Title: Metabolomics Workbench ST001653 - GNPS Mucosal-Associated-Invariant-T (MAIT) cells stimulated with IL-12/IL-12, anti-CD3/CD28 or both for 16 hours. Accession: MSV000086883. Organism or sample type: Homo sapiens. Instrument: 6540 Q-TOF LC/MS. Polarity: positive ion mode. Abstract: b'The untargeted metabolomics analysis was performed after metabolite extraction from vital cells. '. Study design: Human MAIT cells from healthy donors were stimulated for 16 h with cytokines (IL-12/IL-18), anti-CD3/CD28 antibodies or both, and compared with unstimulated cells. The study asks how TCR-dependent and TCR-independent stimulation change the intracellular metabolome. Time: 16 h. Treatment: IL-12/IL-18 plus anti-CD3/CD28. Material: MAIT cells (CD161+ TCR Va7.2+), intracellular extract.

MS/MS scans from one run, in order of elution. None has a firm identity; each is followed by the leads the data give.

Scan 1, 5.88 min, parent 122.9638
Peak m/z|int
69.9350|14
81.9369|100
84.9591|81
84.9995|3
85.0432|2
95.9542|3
Likely inorganic or metal-containing ion.

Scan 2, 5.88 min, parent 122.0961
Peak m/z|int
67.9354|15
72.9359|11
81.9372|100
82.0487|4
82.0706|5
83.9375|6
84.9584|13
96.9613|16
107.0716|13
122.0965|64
Likely inorganic or metal-containing ion.

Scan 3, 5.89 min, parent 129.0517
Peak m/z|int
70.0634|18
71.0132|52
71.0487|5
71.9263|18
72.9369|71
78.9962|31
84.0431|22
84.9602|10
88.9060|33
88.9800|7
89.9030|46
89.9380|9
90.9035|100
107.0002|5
Likely inorganic or metal-containing ion. A better scan would help confirm this.

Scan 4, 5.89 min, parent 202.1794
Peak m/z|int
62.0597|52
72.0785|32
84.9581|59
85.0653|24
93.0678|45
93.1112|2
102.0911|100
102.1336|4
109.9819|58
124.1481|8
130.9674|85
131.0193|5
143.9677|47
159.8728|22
[M+H]+ of C11H23NO2; best candidate, uncertain: 4-Hydroxy-1-(2-hydroxyethyl)-2,2,6,6-tetramethylpiperidine, CC1(C)CC(O)CC(C)(C)N1CCO. Some main peaks are unassigned, so the spectrum may be mixed.

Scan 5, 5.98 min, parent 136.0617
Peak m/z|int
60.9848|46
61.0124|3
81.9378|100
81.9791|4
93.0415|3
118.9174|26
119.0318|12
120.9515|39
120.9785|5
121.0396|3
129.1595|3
Ion formula probably C5H6N5+. A better scan would help confirm this. Some main peaks are unassigned, so the spectrum may be mixed.

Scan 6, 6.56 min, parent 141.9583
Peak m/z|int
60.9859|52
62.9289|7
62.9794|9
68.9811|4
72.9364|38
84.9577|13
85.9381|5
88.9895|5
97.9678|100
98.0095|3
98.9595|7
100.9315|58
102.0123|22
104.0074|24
Likely inorganic or metal-containing ion.

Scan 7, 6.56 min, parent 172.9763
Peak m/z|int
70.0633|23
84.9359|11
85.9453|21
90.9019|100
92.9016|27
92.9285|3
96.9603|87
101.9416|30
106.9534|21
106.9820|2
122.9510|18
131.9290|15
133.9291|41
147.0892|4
Likely inorganic or metal-containing ion.

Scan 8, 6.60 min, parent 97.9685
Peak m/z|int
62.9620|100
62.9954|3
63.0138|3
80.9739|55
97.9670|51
Likely inorganic or metal-containing ion. A better scan would help confirm this.

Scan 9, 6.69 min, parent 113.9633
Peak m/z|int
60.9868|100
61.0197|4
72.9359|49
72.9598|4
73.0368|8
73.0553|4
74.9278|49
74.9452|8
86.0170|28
Likely inorganic or metal-containing ion.

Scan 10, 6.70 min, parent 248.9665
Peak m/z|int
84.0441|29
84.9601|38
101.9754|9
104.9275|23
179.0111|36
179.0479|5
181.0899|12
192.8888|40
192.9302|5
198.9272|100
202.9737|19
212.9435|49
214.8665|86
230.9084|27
Likely inorganic or metal-containing ion.

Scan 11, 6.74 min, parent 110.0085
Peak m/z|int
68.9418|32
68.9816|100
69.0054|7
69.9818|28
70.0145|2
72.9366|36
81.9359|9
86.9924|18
Likely inorganic or metal-containing ion.

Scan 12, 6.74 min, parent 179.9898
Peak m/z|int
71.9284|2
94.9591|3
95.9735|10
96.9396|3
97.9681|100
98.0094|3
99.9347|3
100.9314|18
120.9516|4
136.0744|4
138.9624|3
Likely inorganic or metal-containing ion.

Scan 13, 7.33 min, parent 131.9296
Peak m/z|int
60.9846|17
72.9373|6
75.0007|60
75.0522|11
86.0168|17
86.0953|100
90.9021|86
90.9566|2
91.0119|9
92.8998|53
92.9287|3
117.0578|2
Likely inorganic or metal-containing ion.

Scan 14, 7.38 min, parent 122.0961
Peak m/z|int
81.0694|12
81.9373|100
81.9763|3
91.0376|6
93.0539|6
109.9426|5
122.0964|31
Ion formula probably C8H12N+. A better scan would help confirm this. Some main peaks are unassigned, so the spectrum may be mixed.

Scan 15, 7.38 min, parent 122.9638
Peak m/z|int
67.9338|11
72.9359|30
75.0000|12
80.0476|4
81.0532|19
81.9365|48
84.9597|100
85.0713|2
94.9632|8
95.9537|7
Likely inorganic or metal-containing ion.
